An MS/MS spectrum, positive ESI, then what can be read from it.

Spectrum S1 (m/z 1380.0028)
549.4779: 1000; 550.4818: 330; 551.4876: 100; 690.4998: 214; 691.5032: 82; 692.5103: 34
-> Tentative composition C74H145N2O16P2+. This ion alone may not settle the call. Some main peaks are unassigned, so the spectrum may be mixed. Elutes at 281 s.

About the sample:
Organism or sample type: Pseudomonas fluorescens
Instrument: Bruker micrOTOF II
Method: Bruker micrOTOF II LC-MS/MS
Setting: wheat rhizosphere
Dataset: Large Pseudomonas UK Collection
Accession: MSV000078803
